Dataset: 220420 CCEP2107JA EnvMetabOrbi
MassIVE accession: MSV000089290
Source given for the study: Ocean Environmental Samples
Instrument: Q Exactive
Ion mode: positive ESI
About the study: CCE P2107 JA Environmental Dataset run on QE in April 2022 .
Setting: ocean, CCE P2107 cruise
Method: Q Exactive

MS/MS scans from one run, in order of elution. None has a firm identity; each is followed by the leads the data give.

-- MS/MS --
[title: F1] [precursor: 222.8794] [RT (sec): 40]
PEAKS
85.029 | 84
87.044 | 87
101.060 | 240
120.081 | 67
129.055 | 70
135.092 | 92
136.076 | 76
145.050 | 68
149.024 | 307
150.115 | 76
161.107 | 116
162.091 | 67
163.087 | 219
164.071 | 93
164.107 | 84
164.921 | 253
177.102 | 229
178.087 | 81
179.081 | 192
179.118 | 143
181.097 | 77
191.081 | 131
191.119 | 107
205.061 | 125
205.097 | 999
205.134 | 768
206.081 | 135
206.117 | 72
Formula: undetermined. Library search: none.

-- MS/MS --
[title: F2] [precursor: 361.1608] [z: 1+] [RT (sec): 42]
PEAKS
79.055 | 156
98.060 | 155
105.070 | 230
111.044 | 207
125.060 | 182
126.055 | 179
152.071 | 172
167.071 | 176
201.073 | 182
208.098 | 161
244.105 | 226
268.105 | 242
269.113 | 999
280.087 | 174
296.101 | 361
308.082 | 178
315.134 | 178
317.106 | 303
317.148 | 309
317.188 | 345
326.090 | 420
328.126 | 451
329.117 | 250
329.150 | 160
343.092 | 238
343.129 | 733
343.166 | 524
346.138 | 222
Ion C15H25N2O8+, likely [M+H]+ of C15H24N2O8; structure open. A better scan would help confirm this.
Annotated peaks: 79.055 C6H7+; 98.060 C5H8NO+; 105.070 C8H9+; 111.044 C6H7O2+; 125.060 C7H9O2+; 126.055 C6H8NO2+; 152.071 C8H10NO2+; 167.071 C9H11O3+; 244.105 C10H16N2O5+•; 268.105 C12H16N2O5+•; 269.113 C12H17N2O5+ loss of C3H8O3; 296.101 C13H16N2O6+•; 328.126 C14H20N2O7+•; 346.138 C14H22N2O8+•

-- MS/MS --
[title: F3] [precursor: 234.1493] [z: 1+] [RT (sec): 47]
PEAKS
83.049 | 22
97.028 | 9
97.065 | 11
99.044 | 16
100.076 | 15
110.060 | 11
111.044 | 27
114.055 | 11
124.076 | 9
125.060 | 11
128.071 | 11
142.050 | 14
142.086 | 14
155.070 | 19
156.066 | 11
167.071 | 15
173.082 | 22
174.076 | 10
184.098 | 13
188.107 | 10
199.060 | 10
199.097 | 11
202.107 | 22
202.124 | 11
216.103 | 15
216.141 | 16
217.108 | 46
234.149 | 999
Ion formula C14H20NO2+; adduct and structure open.
Annotated peaks: 83.049 C5H7O+; 97.028 C5H5O2+; 97.065 C6H9O+; 99.044 C5H7O2+; 100.076 C5H10NO+; 110.060 C6H8NO+; 111.044 C6H7O2+; 114.055 C5H8NO2+; 124.076 C7H10NO+; 125.060 C7H9O2+; 128.071 C6H10NO2+; 142.086 C7H12NO2+ loss of C7H8; 188.107 C12H14NO+ loss of C2H6O; 202.124 C13H16NO+ loss of CH4O; 234.149 C14H20NO2+ (precursor)

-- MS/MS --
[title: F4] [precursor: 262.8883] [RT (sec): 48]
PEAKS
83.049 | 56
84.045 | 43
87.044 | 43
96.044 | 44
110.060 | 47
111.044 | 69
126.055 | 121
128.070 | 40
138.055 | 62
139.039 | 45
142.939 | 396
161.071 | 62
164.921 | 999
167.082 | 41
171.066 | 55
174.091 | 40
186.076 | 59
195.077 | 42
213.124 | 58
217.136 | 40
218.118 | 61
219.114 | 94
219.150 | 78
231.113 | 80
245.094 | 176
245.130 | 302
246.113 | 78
Reads as inorganic or metal-containing ion. A better scan would help confirm this.

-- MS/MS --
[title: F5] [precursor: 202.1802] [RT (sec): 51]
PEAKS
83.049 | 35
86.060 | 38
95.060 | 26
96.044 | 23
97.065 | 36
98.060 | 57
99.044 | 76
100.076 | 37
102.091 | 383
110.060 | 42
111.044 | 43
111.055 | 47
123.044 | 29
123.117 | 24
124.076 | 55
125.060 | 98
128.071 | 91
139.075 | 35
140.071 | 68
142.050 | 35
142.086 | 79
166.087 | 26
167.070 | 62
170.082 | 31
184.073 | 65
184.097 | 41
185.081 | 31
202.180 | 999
[M+H]+ of C11H23NO2; a weak lead is 4-Hydroxy-1-(2-hydroxyethyl)-2,2,6,6-tetramethylpiperidine, CC1(C)CC(O)CC(C)(C)N1CCO or something close to it.

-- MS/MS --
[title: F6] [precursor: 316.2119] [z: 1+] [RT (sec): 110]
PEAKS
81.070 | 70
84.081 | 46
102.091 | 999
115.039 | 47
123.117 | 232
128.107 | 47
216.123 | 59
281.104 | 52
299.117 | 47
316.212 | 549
Ion C16H30NO5+, likely [M+H]+ of C16H29NO5; structure open.
Annotated peaks: 81.070 C6H9+; 84.081 C5H10N+; 102.091 C5H12NO+; 115.039 C5H7O3+; 123.117 C9H15+; 128.107 C7H14NO+; 216.123 C10H18NO4+; 316.212 C16H30NO5+ (precursor)

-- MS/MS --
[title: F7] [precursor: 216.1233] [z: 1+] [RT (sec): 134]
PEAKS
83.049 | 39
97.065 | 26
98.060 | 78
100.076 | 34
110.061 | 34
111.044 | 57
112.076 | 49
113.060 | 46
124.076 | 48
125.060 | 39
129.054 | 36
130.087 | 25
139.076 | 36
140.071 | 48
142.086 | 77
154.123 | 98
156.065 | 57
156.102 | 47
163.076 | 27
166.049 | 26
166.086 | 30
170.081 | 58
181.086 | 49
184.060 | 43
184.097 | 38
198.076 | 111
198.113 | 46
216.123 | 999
Ion formula C10H18NO4+; adduct and structure open.
Annotated peaks: 83.049 C5H7O+; 97.065 C6H9O+; 98.060 C5H8NO+; 100.076 C5H10NO+; 110.061 C6H8NO+; 111.044 C6H7O2+; 112.076 C6H10NO+; 113.060 C6H9O2+; 124.076 C7H10NO+ loss of C3H8O3; 125.060 C7H9O2+ loss of C3H9NO2; 129.054 C6H9O3+ loss of C4H9NO; 130.087 C6H12NO2+ loss of C4H6O2; 139.076 C8H11O2+ loss of C2H7NO2; 140.071 C7H10NO2+ loss of C3H8O2; 142.086 C7H12NO2+ loss of C3H6O2; 154.123 C9H16NO+ loss of CH2O3; 156.065 C7H10NO3+ loss of C3H8O; 156.102 C8H14NO2+ loss of C2H4O2; 163.076 C10H11O2+ loss of 2 H2O + NH3; 166.086 C9H12NO2+ loss of CH6O2; 170.081 C8H12NO3+ loss of C2H6O; 181.086 C10H13O3+ loss of H2O + NH3; 184.097 C9H14NO3+ loss of CH4O; 198.113 C10H16NO3+ loss of H2O; 216.123 C10H18NO4+ (precursor)

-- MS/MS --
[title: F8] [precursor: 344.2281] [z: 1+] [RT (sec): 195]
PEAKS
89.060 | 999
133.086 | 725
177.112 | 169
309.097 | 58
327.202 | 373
[M+NH4]+ of C14H30O8; probably heptaethylene glycol, OCCOCCOCCOCCOCCOCCOCCO or a near isomer.
Annotated peaks: 89.060 C4H9O2+; 133.086 C6H13O3+; 177.112 C8H17O4+; 327.202 C14H31O8+ loss of NH3
Chance of each structure for C14H30O8 [M+NH4]+: 0.15 heptaethylene glycol, OCCOCCOCCOCCOCCOCCOCCO; 0.85 none of these

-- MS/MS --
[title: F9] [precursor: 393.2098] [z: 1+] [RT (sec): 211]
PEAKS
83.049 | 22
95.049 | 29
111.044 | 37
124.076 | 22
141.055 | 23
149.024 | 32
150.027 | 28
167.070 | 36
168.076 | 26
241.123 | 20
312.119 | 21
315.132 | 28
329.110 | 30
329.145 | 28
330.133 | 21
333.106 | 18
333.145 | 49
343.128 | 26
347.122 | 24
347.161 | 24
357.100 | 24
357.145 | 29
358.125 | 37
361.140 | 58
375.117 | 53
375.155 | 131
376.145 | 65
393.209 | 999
Ion formula probably C16H34NaO9+. Another ion of the same compound would help confirm this.

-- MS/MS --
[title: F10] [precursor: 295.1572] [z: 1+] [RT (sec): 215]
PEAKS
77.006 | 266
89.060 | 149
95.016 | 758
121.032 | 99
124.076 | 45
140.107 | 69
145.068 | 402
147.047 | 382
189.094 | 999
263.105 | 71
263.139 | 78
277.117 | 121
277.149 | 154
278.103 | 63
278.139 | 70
Candidate ion formulas, none certain: C13H27O5S+ 0.86. Top candidate: [M+H]+ of C13H26O5S. Assuming C13H27O5S+: fragment formulas: 189.094 C9H17O2S+, 147.047 C6H11O2S+, 145.068 C7H13OS+, 121.032 C4H9O2S+, 95.016 C2H7O2S+, 89.060 C4H9O2+, 77.006 C2H5OS+. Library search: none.

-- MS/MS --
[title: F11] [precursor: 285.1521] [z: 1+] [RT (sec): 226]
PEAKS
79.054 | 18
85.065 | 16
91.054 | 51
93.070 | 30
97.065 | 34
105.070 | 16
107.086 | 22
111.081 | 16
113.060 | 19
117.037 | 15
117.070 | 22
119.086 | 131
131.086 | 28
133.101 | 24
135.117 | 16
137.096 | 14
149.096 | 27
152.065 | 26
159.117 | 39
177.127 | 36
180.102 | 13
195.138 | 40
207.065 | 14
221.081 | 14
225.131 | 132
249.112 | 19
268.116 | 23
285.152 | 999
Ion formula probably C15H25O3S+.
Annotated peaks: 79.054 C6H7+; 85.065 C5H9O+; 91.054 C7H7+; 93.070 C7H9+; 97.065 C6H9O+; 105.070 C8H9+; 107.086 C8H11+; 111.081 C7H11O+; 113.060 C6H9O2+; 117.037 C5H9OS+; 117.070 C9H9+; 119.086 C9H11+; 131.086 C10H11+; 133.101 C10H13+; 135.117 C10H15+; 137.096 C9H13O+; 149.096 C10H13O+; 152.065 C9H12S+•; 159.117 C12H15+; 177.127 C12H17O+; 195.138 C12H19O2+ loss of C3H6OS; 225.131 C13H21OS+ loss of C2H4O2; 285.152 C15H25O3S+ (precursor)

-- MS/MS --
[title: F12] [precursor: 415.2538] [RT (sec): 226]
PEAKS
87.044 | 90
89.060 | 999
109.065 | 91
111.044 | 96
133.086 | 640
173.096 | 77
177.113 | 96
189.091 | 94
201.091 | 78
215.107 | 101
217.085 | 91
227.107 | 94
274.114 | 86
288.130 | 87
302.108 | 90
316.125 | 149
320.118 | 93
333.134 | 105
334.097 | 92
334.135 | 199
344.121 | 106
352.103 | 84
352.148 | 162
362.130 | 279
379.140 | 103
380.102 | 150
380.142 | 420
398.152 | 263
[M+H]+ of C18H38O10; probably Nonaethylene glycol, OCCOCCOCCOCCOCCOCCOCCOCCOCCO or a near isomer.

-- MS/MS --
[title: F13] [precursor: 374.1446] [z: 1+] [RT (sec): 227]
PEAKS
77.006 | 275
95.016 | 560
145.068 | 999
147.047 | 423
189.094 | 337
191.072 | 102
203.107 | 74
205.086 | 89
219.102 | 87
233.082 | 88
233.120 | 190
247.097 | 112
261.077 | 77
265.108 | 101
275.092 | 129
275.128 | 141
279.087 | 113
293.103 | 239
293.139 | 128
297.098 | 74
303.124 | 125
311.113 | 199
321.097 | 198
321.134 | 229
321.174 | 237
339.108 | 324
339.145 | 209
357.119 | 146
Ion C16H24NO9+, likely [M+NH4]+ of C16H20O9; structure open. Some main peaks are unassigned, so the spectrum may be mixed.

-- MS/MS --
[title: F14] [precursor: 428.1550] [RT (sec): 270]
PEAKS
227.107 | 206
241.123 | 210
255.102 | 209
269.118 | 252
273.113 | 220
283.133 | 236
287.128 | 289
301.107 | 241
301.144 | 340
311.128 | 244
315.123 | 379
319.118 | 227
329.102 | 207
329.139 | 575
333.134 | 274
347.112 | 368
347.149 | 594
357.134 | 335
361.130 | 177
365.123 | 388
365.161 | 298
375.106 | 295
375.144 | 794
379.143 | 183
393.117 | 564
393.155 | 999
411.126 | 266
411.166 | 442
Ion C19H26NO10+, likely [M+NH4]+ of C19H22O10; structure open.
Annotated peaks: 227.107 C15H15O2+; 241.123 C16H17O2+; 255.102 C16H15O3+; 269.118 C17H17O3+; 273.113 C16H17O4+; 283.133 C18H19O3+; 287.128 C17H19O4+; 301.107 C17H17O5+; 301.144 C18H21O4+; 315.123 C18H19O5+; 319.118 C17H19O6+; 329.102 C18H17O6+ loss of CH9NO4; 333.134 C18H21O6+ loss of CH5NO4; 347.112 C18H19O7+ loss of CH7NO3; 365.123 C18H21O8+ loss of CH5NO2

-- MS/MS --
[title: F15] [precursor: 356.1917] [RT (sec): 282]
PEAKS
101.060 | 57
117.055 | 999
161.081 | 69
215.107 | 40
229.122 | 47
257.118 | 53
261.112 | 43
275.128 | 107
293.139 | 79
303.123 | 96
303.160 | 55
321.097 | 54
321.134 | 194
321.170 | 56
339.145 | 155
[M+NH4]+ of C14H26O9; a weak lead is COC(=O)COCCOCCOCCOCCOCC(=O)OC or something close to it.
Annotated peaks: 101.060 C5H9O2+; 117.055 C5H9O3+; 161.081 C7H13O4+
Chance of each structure for C14H26O9 [M+NH4]+: 0.08 COC(=O)COCCOCCOCCOCCOCC(=O)OC; 0.05 O=C(O)CCOCCOCCOCCOCCOCCC(=O)O; 0.87 none of these

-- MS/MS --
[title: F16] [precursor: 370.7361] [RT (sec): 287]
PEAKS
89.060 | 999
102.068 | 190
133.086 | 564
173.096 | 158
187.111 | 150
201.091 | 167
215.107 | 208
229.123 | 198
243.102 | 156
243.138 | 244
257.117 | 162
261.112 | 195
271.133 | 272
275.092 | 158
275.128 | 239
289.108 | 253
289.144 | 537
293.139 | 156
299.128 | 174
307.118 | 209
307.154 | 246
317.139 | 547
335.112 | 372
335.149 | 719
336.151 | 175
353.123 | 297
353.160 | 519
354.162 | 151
Low-mass fragments fit 133.086 C6H13O3+, 89.060 C4H9O2+. Commonly read as 133.086 (polyethylene glycol unit), 89.060 (polyethylene glycol unit), though other structures fit. Formula: undetermined. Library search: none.

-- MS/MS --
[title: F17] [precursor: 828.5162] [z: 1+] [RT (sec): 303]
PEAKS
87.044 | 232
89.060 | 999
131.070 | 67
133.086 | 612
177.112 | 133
Likely OCCOCCOCCOCCOCCOCCOCCOCCOCCOCCOCCOCCOCCOCCOCCOCCOCCOCCO (C36H74O19, [M+NH4]+).
Annotated peaks: 87.044 C4H7O2+; 89.060 C4H9O2+ (piece *CCOCCO); 131.070 C6H11O3+; 133.086 C6H13O3+ (piece *CCOCCOCCO); 177.112 C8H17O4+ (piece *CCOCCOCCOCCO)
Chance of each structure for C36H74O19 [M+NH4]+: 0.70 OCCOCCOCCOCCOCCOCCOCCOCCOCCOCCOCCOCCOCCOCCOCCOCCOCCOCCO; 0.30 none of these

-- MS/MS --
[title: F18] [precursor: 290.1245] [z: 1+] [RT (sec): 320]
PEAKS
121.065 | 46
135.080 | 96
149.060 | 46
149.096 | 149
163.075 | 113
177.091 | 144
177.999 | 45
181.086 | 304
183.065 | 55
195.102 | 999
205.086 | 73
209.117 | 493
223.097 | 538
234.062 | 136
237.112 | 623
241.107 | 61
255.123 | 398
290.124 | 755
Losses from the precursor: C4H8 to 234.062. Low-mass fragments fit 135.080 C9H11O+. Formula: undetermined. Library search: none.

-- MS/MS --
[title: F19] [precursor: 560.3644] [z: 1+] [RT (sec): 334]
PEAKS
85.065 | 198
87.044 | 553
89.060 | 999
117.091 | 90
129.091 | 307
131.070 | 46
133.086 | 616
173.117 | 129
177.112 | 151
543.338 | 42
Tentatively C=CCOCCOCCOCCOCCOCCOCCOCCOCCOCCOCCOCCO (C25H50O12, [M+NH4]+). Likely class: Organooxygen compounds.
Annotated peaks: 85.065 C5H9O+; 87.044 C4H7O2+; 89.060 C4H9O2+; 117.091 C6H13O2+; 129.091 C7H13O2+; 131.070 C6H11O3+; 133.086 C6H13O3+; 173.117 C9H17O3+; 177.112 C8H17O4+; 543.338 C25H51O12+ loss of NH3
Chance of each structure for C25H50O12 [M+NH4]+: 0.62 C=CCOCCOCCOCCOCCOCCOCCOCCOCCOCCOCCOCCO; 0.38 none of these
